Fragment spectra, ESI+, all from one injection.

{"title": "F1", "selected_ion_mz": 387.2533, "charge_state": "1+", "mz_array": [369.242,81.071,91.055,105.070,67.055,93.071,55.055,79.055,119.086,387.255], "intensity_array": [100,54,51,47,39,38,35,30,25,24], "assignment": ["","C6H9+","C7H7+","C8H9+","C5H7+","C7H9+","C4H7+","C6H7+","C9H11+","C24H35O4+ precursor"]}
ID: Composition C24H35O4+; not identified further. Likely class: Steroids and steroid derivatives. Confidence 1.00. Retention 287 s. CE 60.

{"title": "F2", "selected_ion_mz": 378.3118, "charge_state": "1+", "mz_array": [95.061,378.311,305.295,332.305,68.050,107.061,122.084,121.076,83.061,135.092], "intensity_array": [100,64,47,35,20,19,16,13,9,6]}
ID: Fragments with one fitting formula: 135.092 C8H11N2+, 121.076 C7H9N2+, 107.061 C6H7N2+, 95.061 C5H7N2+, 83.061 C4H7N2+. Retention 287 s. CE 60.

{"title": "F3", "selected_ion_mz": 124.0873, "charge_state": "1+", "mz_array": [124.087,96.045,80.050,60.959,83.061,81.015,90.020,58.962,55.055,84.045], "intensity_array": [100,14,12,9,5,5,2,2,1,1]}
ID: Tentative composition C6H10N3+. This spectrum alone may not be enough to confirm it. Retention 289 s. CE 60.

{"title": "F4", "selected_ion_mz": 405.2639, "charge_state": "1+", "mz_array": [105.070,91.055,67.055,79.055,93.071,119.086,81.071,107.086,95.086,133.102], "intensity_array": [100,73,63,61,54,53,49,42,42,39], "assignment": ["C8H9+","C7H7+","C5H7+","C6H7+","C7H9+","C9H11+","C6H9+","C8H11+","C7H11+","C10H13+"]}
ID: Likely formula C24H36O5 ([M+H]+, ion C24H37O5+). Confidence 0.82. Retention 289 s. CE 60.

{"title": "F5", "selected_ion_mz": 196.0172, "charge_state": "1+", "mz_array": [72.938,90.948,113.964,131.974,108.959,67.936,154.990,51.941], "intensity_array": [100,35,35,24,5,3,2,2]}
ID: Reads as inorganic or metal-containing ion. Confidence 0.80. Retention 291 s. CE 60.

{"title": "F6", "selected_ion_mz": 457.3317, "charge_state": "1+", "mz_array": [119.086,105.070,91.055,81.071,95.086,107.086,93.071,145.101,79.055,133.101], "intensity_array": [100,95,76,72,68,66,62,59,52,49], "assignment": ["C9H11+","C8H9+","C7H7+","C6H9+","C7H11+","C8H11+","C7H9+","C11H13+","C6H7+","C10H13+"]}
ID: Likely formula C29H44O4 ([M+H]+, ion C29H45O4+). Confidence 0.88. Retention 294 s. CE 60.
Ranked candidates for C29H44O4 [M+H]+: 0.09 30-Norhederagenin, C=C1CCC2(C(=O)O)CCC3(C)C(=CCC4C5(C)CCC(O)C(C)(CO)C5CCC43C)C2C1; 0.04 CC1=C2C3=CCC4C5(C)CC(O)C(O)C(C)C5CCC4(C)C3(C)CCC2(C(=O)O)CCC1C; 0.87 something else

{"title": "F7", "selected_ion_mz": 480.3150, "charge_state": "1+", "mz_array": [105.071,81.071,91.055,75.027,79.055,67.055,95.086,93.071,55.055,145.101], "intensity_array": [100,94,91,88,83,79,76,59,55,49], "assignment": ["C8H9+","C6H9+","C7H7+","C3H7S+","C6H7+","C5H7+","C7H11+","C7H9+","C4H7+","C11H13+"]}
ID: Likely formula C27H45NO4S ([M+H]+, ion C27H46NO4S+). Confidence 0.80. Retention 294 s. CE 60.
Ranked candidates for C27H45NO4S [M+H]+: 0.16 CSCCNC(=O)CCC(C)C1CCC2C3C(O)CC4CC(O)CCC4(C)C3CC(=O)C12C (in silico); 0.04 CSCCNC(=O)CCC(C)C1CCC2C3C(=O)C(O)C4CC(O)CCC4(C)C3CCC12C (in silico); 0.80 something else

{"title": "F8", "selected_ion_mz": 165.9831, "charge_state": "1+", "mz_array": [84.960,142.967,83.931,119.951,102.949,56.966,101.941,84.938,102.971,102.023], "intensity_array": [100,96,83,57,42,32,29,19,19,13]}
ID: Reads as inorganic or metal-containing ion. Confidence 0.80. Retention 296 s. CE 60.

{"title": "F9", "selected_ion_mz": 413.3742, "charge_state": "1+", "mz_array": [72.082,378.336,395.364,55.055,67.055,81.071,79.055,93.071,91.055,95.086], "intensity_array": [100,57,55,35,25,18,15,13,12,9], "assignment": ["C4H10N+","","","C4H7+","C5H7+","C6H9+","C6H7+","C7H9+","C7H7+","C7H11+"]}
ID: Likely formula C24H48N2O3 ([M+H]+, ion C24H49N2O3+). Confidence 0.84. Retention 296 s. CE 60.

{"title": "F10", "selected_ion_mz": 500.3435, "charge_state": "1+", "mz_array": [59.050,87.045,73.029,89.060,147.102,57.035,188.082,55.055,188.894,262.753], "intensity_array": [100,85,65,50,8,5,4,4,4,4], "assignment": ["C3H7O+","C4H7O2+","C3H5O2+","C4H9O2+","C7H15O3+","C3H5O+","","","",""]}
ID: Tentative composition C23H50NO10+. This spectrum alone may not be enough to confirm it. Confidence 0.54. Retention 298 s. CE 60.
Ranked candidates for C23H46O10 [M+NH4]+: 0.19 CCCCCCC(=O)OCCOCCOCCOCCOCCOCCOCCOCCO; 0.81 something else

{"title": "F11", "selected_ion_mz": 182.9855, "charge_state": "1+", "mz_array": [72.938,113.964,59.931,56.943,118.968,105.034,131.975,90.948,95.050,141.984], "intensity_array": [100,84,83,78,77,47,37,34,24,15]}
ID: Reads as inorganic or metal-containing ion. Confidence 0.80. Retention 301 s. CE 60.

{"title": "F12", "selected_ion_mz": 280.2638, "charge_state": "1+", "mz_array": [280.264,67.055,55.055,79.055,81.071,82.066,95.086,69.071,91.055,56.050], "intensity_array": [100,84,69,56,40,38,37,30,28,20], "assignment": ["C18H34NO+ precursor","C5H7+","C4H7+","C6H7+","C6H9+","C5H8N+","C7H11+","C5H9+","C7H7+","C3H6N+"]}
ID: Tentatively the lipid SPB 18:2;O2 (C18H35NO2, [M+H-H2O]+). Confidence 0.65. Retention 303 s. CE 60.

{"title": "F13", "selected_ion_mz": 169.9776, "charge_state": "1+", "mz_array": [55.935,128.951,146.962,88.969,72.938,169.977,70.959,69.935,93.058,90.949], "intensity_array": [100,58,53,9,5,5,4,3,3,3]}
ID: Reads as inorganic or metal-containing ion. Confidence 0.80. Retention 305 s. CE 60.

{"title": "F14", "selected_ion_mz": 412.2545, "charge_state": "1+", "mz_array": [59.050,87.045,73.029,308.186,91.055,144.081,89.060,174.128,394.225,130.065], "intensity_array": [100,100,72,12,8,8,5,4,4,4], "assignment": ["C3H7O+","C4H7O2+","C3H5O2+","","C7H7+","","C4H9O2+","C12H16N+","",""]}
ID: Tentative composition C18H38NO9+. This spectrum alone may not be enough to confirm it. Confidence 0.70. Retention 305 s. CE 60.

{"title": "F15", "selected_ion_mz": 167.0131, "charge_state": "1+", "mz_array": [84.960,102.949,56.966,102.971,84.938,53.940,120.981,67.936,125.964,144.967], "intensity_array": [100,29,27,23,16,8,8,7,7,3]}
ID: Reads as inorganic or metal-containing ion. This scan alone may not settle the call. Confidence 0.78. Retention 305 s. CE 60.

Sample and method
Acquired on: Thermo Q Exactive Orbitrap
This injection: run type: pooled QC; chromatography: Reversed phase; ACQUITY UPLC HSS T3 (100 x 2.1mm, 1.8um); material: Feces; duration: 2 weeks
Project: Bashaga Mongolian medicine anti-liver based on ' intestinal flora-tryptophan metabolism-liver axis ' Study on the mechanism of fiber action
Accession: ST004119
